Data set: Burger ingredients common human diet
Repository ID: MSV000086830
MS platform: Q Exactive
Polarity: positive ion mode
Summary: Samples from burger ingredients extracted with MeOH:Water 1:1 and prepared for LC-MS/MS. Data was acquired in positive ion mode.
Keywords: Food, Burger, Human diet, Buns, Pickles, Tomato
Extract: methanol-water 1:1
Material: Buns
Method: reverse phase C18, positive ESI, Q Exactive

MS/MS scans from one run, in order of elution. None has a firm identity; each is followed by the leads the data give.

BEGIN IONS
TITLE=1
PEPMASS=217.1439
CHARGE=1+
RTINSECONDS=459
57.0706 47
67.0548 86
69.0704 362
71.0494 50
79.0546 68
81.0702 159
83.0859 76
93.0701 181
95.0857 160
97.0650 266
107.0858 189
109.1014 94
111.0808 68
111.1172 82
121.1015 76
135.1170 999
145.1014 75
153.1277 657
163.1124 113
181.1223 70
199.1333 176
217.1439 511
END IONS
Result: [M+H]+ of C11H20O4, probably Undecanedioic acid, O=C(O)CCCCCCCCCC(=O)O.
Peak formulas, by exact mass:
  57.0706: C4H9+
  67.0548: C5H7+
  69.0704: C5H9+
  71.0494: C4H7O+
  79.0546: C6H7+
  81.0702: C6H9+
  83.0859: C6H11+
  93.0701: C7H9+
  95.0857: C7H11+
  97.0650: C6H9O+
  107.0858: C8H11+
  109.1014: C8H13+
  111.0808: C7H11O+
  111.1172: C8H15+
  121.1015: C9H13+ (loss of C2H8O4)
  135.1170: C10H15+ (loss of CH6O4)
  145.1014: C11H13+ (loss of H8O4)
  153.1277: C10H17O+ (loss of CH2O2 + H2O)
  163.1124: C11H15O+ (loss of 3 H2O)
  181.1223: C11H17O2+ (loss of 2 H2O)
  199.1333: C11H19O3+ (loss of H2O)
  217.1439: C11H21O4+ precursor
Chance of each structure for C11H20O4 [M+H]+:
  0.86 Undecanedioic acid, O=C(O)CCCCCCCCCC(=O)O
  0.14 other

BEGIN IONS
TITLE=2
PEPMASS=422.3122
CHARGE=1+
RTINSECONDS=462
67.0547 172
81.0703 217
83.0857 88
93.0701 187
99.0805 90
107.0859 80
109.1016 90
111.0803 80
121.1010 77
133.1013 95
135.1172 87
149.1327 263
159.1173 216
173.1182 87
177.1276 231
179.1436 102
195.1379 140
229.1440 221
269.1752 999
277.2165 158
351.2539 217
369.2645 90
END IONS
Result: Tentative composition C21H44NO7+.
Peak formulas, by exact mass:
  67.0547: C5H7+
  81.0703: C6H9+
  83.0857: C6H11+
  93.0701: C7H9+
  99.0805: C6H11O+
  107.0859: C8H11+
  109.1016: C8H13+
  111.0803: C7H11O+
  121.1010: C9H13+
  133.1013: C10H13+
  135.1172: C10H15+
  149.1327: C11H17+
  159.1173: C12H15+
  173.1182: C9H17O3+
  177.1276: C12H17O+
  179.1436: C12H19O+
  195.1379: C12H19O2+
  229.1440: C12H21O4+
  277.2165: C18H29O2+
  351.2539: C21H35O4+ (loss of H9NO3)
  369.2645: C21H37O5+ (loss of 2 H2O + NH3)

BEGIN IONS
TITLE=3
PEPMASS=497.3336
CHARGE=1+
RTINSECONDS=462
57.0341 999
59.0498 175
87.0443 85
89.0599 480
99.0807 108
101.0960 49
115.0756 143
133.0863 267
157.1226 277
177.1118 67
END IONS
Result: Tentative composition C24H49O10+. This ion alone may not settle the call.
Peak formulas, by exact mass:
  57.0341: C3H5O+
  59.0498: C3H7O+
  87.0443: C4H7O2+
  89.0599: C4H9O2+
  99.0807: C6H11O+
  101.0960: C6H13O+
  115.0756: C6H11O2+
  133.0863: C6H13O3+
  157.1226: C9H17O2+
  177.1118: C8H17O4+

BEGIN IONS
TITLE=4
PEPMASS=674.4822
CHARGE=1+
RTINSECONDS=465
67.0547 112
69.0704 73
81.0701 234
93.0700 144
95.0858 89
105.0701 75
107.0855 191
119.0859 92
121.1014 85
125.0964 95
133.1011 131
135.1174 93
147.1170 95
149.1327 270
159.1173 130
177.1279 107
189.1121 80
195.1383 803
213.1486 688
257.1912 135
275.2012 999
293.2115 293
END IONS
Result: Ion C36H68NO10+, likely [M+NH4]+ of C36H64O10; structure open.
Peak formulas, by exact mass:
  67.0547: C5H7+
  69.0704: C5H9+
  81.0701: C6H9+
  93.0700: C7H9+
  95.0858: C7H11+
  105.0701: C8H9+
  107.0855: C8H11+
  119.0859: C9H11+
  121.1014: C9H13+
  125.0964: C8H13O+
  133.1011: C10H13+
  135.1174: C10H15+
  147.1170: C11H15+
  149.1327: C11H17+
  159.1173: C12H15+
  177.1279: C12H17O+
  189.1121: C9H17O4+
  195.1383: C12H19O2+
  213.1486: C12H21O3+
  257.1912: C18H25O+
  275.2012: C18H27O2+
  293.2115: C18H29O3+

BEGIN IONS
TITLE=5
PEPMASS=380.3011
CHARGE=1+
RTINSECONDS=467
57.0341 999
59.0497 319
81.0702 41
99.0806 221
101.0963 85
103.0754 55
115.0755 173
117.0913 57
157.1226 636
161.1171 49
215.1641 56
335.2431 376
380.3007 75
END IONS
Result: Tentative composition C19H42NO6+.
Peak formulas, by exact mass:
  57.0341: C3H5O+
  59.0497: C3H7O+
  81.0702: C6H9+
  99.0806: C6H11O+
  101.0963: C6H13O+
  103.0754: C5H11O2+
  115.0755: C6H11O2+
  117.0913: C6H13O2+
  157.1226: C9H17O2+
  161.1171: C8H17O3+
  335.2431: C17H35O6+ (loss of C2H7N)
  380.3007: C19H42NO6+ precursor
Chance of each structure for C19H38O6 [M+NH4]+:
  0.17 C=CCOCC(C)OCC(C)OCC(C)OCC(C)OCC(C)OC (in silico)
  0.83 other

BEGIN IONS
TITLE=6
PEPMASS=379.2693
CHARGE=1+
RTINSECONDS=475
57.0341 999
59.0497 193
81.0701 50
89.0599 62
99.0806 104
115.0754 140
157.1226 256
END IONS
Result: Tentative composition C19H39O7+. Likely class: Organooxygen compounds.
Peak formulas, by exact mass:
  57.0341: C3H5O+
  59.0497: C3H7O+
  81.0701: C6H9+
  89.0599: C4H9O2+
  99.0806: C6H11O+
  115.0754: C6H11O2+
  157.1226: C9H17O2+

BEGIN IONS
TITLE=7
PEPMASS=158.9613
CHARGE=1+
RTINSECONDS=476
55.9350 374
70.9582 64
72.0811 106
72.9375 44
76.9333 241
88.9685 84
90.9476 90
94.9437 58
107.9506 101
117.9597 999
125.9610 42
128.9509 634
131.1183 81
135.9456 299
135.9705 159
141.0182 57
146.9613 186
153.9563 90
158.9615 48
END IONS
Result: Likely inorganic or metal-containing ion.

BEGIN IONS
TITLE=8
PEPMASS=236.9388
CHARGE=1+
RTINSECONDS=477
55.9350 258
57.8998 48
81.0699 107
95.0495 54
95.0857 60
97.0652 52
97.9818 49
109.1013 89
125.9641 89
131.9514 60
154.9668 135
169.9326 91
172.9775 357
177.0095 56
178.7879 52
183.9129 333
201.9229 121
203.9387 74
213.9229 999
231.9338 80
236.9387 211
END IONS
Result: Likely inorganic or metal-containing ion.

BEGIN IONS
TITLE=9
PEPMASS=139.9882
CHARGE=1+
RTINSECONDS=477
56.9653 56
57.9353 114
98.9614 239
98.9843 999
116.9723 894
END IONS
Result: Likely inorganic or metal-containing ion.

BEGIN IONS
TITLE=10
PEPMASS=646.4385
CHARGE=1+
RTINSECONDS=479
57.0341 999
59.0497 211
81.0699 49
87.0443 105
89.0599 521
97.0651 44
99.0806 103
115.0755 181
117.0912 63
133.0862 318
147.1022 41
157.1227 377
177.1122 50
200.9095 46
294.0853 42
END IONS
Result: Tentative composition C30H64NO13+. The call may need more than this one scan.
Peak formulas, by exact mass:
  57.0341: C3H5O+
  59.0497: C3H7O+
  81.0699: C6H9+
  87.0443: C4H7O2+
  89.0599: C4H9O2+
  97.0651: C6H9O+
  99.0806: C6H11O+
  115.0755: C6H11O2+
  117.0912: C6H13O2+
  133.0862: C6H13O3+
  147.1022: C7H15O3+
  157.1227: C9H17O2+
  177.1122: C8H17O4+
Chance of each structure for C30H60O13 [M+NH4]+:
  0.45 CCCCCCCC(=O)OCCOCCOCCOCCOCCOCCOCCOCCOCCOCCOCCO
  0.05 CCCCC(CC)C(=O)OCCOCCOCCOCCOCCOCCOCCOCCOCCOCCOCCO
  0.50 other

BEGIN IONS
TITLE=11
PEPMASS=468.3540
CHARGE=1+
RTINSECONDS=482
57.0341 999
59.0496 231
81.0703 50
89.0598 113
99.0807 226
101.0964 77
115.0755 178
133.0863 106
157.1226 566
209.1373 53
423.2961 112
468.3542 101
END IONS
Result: Ion C23H50NO8+, likely [M+NH4]+ of C23H46O8; structure open. Likely class: Organooxygen compounds.
Peak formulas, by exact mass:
  57.0341: C3H5O+
  59.0496: C3H7O+
  81.0703: C6H9+
  89.0598: C4H9O2+
  99.0807: C6H11O+
  101.0964: C6H13O+
  115.0755: C6H11O2+
  133.0863: C6H13O3+
  157.1226: C9H17O2+
  423.2961: C21H43O8+ (loss of C2H7N)
  468.3542: C23H50NO8+ precursor

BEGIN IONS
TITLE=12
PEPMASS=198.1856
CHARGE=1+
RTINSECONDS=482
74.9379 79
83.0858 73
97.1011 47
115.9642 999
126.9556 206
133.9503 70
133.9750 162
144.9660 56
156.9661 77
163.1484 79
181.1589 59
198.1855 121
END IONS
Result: Tentative composition C12H24NO+. Much of the strong signal is not assigned to this ion.

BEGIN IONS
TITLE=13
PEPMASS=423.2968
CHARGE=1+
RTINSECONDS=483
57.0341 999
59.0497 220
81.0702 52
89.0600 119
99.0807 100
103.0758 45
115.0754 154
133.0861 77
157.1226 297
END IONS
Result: Ion C21H43O8+, likely [M+H]+ of C21H42O8; structure open. Likely class: Organooxygen compounds.
Peak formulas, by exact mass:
  57.0341: C3H5O+
  59.0497: C3H7O+
  81.0702: C6H9+
  89.0600: C4H9O2+
  99.0807: C6H11O+
  103.0758: C5H11O2+
  115.0754: C6H11O2+
  133.0861: C6H13O3+
  157.1226: C9H17O2+
Chance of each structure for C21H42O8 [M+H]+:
  0.15 C=CCOCC(C)OCC(C)OCC(C)OCC(C)OCCOCCOCCO (in silico)
  0.85 other

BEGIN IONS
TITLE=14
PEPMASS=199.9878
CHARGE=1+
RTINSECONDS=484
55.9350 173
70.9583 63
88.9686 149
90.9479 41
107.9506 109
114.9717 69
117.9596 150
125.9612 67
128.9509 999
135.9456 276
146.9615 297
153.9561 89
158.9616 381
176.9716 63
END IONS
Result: Likely inorganic or metal-containing ion.

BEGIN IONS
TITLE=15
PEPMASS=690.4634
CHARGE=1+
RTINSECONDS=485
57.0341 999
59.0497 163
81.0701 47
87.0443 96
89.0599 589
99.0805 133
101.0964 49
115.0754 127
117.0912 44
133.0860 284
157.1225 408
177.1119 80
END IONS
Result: Candidate ion formulas, none certain: C32H68NO14+, score 0.27. By mass alone: 157.1225 C9H17O2+, 133.0860 C6H13O3+, 115.0754 C6H11O2+, 99.0805 C6H11O+, 89.0599 C4H9O2+, 87.0443 C4H7O2+, 59.0497 C3H7O+, 57.0341 C3H5O+. Often a marker: 133.0860 (polyethylene glycol unit), 89.0599 (polyethylene glycol unit); isomers are possible.

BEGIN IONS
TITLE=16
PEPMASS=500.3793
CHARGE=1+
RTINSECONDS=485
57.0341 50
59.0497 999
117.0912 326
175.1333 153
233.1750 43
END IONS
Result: [M+NH4]+ of C24H50O9, probably PPG (8), CC(O)COC(C)COC(C)COC(C)COC(C)COC(C)COC(C)COC(C)CO. Likely class: Organooxygen compounds.
Peak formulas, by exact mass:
  57.0341: C3H5O+
  59.0497: C3H7O+
  117.0912: C6H13O2+
  175.1333: C9H19O3+
  233.1750: C12H25O4+
Chance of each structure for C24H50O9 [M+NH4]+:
  0.72 PPG (8), CC(O)COC(C)COC(C)COC(C)COC(C)COC(C)COC(C)COC(C)CO
  0.06 CC(O)COC(C)COC(C)COC(C)COCC(C)OCC(C)OCC(C)OCC(C)O
  0.22 other

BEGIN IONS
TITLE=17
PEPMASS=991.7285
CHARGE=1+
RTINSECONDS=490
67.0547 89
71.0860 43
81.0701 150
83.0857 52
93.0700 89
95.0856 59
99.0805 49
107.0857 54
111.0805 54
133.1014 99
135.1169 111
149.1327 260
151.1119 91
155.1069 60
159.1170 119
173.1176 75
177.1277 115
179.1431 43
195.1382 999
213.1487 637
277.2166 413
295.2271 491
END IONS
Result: By mass alone: 173.1176 C9H17O3+, 159.1170 C12H15+, 155.1069 C9H15O2+, 151.1119 C10H15O+, 149.1327 C11H17+, 135.1169 C10H15+, 133.1014 C10H13+, 111.0805 C7H11O+, 107.0857 C8H11+, 95.0856 C7H11+, 93.0700 C7H9+, 83.0857 C6H11+, 81.0701 C6H9+, 67.0547 C5H7+.

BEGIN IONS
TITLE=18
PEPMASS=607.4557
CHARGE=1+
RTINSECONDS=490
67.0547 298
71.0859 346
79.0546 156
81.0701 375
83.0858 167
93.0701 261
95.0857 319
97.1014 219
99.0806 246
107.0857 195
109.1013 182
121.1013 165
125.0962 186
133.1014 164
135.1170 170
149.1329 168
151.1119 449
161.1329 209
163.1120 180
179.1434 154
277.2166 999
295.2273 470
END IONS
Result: Tentative composition C36H63O7+. This ion alone may not settle the call.
Peak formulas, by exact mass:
  67.0547: C5H7+
  71.0859: C5H11+
  79.0546: C6H7+
  81.0701: C6H9+
  83.0858: C6H11+
  93.0701: C7H9+
  95.0857: C7H11+
  97.1014: C7H13+
  99.0806: C6H11O+
  107.0857: C8H11+
  109.1013: C8H13+
  121.1013: C9H13+
  125.0962: C8H13O+
  133.1014: C10H13+
  135.1170: C10H15+
  149.1329: C11H17+
  151.1119: C10H15O+
  161.1329: C12H17+
  163.1120: C11H15O+
  179.1434: C12H19O+
  277.2166: C18H29O2+
  295.2273: C18H31O3+

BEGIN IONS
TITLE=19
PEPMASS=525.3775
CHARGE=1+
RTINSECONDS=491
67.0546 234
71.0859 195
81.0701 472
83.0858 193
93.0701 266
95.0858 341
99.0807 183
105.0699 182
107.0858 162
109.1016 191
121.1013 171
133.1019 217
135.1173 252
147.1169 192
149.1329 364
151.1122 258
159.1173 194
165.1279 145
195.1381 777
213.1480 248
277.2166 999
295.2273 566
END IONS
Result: Tentative composition C25H53N2O9+. This ion alone may not settle the call.
Peak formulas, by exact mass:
  67.0546: C5H7+
  71.0859: C5H11+
  81.0701: C6H9+
  83.0858: C6H11+
  93.0701: C7H9+
  95.0858: C7H11+
  99.0807: C6H11O+
  105.0699: C8H9+
  107.0858: C8H11+
  109.1016: C8H13+
  121.1013: C9H13+
  133.1019: C10H13+
  135.1173: C10H15+
  147.1169: C11H15+
  149.1329: C11H17+
  151.1122: C10H15O+
  159.1173: C12H15+
  165.1279: C11H17O+
  195.1381: C12H19O2+
  213.1480: C12H21O3+
  277.2166: C18H29O2+

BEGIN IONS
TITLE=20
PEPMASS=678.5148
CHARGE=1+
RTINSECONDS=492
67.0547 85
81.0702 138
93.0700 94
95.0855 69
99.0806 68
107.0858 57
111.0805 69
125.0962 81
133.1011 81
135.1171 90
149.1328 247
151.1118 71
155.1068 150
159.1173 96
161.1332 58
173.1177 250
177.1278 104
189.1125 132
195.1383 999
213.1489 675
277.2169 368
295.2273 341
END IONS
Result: Ion C36H72NO10+, likely [M+NH4]+ of C36H68O10; structure open.
Peak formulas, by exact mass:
  67.0547: C5H7+
  81.0702: C6H9+
  93.0700: C7H9+
  95.0855: C7H11+
  99.0806: C6H11O+
  107.0858: C8H11+
  111.0805: C7H11O+
  125.0962: C8H13O+
  133.1011: C10H13+
  135.1171: C10H15+
  149.1328: C11H17+
  151.1118: C10H15O+
  155.1068: C9H15O2+
  159.1173: C12H15+
  161.1332: C12H17+
  173.1177: C9H17O3+
  177.1278: C12H17O+
  189.1125: C9H17O4+
  195.1383: C12H19O2+
  213.1489: C12H21O3+
  277.2169: C18H29O2+
  295.2273: C18H31O3+

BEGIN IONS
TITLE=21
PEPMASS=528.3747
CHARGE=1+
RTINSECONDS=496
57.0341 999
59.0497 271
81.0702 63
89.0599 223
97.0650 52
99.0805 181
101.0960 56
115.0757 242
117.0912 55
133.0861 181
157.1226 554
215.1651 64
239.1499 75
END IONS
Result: Ion C25H54NO10+, likely [M+NH4]+ of C25H50O10; structure open. Likely class: Organooxygen compounds.
Peak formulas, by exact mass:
  57.0341: C3H5O+
  59.0497: C3H7O+
  81.0702: C6H9+
  89.0599: C4H9O2+
  97.0650: C6H9O+
  99.0805: C6H11O+
  101.0960: C6H13O+
  115.0757: C6H11O2+
  117.0912: C6H13O2+
  133.0861: C6H13O3+
  157.1226: C9H17O2+
  215.1651: C12H23O3+
  239.1499: C10H23O6+
Chance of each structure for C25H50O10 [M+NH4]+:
  0.18 C=CCOCC(C)OCC(C)OCC(C)OCC(C)OCCOCCOCCOCCOCCO (in silico)
  0.82 other

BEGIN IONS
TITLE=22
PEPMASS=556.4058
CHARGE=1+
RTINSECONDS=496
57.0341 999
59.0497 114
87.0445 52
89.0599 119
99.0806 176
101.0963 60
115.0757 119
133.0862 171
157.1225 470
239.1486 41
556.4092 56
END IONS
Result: Ion C27H58NO10+, likely [M+NH4]+ of C27H54O10; structure open.
Peak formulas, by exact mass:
  57.0341: C3H5O+
  59.0497: C3H7O+
  87.0445: C4H7O2+
  89.0599: C4H9O2+
  99.0806: C6H11O+
  101.0963: C6H13O+
  115.0757: C6H11O2+
  133.0862: C6H13O3+
  157.1225: C9H17O2+
  239.1486: C10H23O6+
  556.4092: C27H58NO10+ precursor
Chance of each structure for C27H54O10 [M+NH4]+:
  0.16 C=CCOCC(C)OCC(C)OCC(C)OCC(C)OCC(C)OCC(C)OCCOCCOCCO (in silico)
  0.84 other
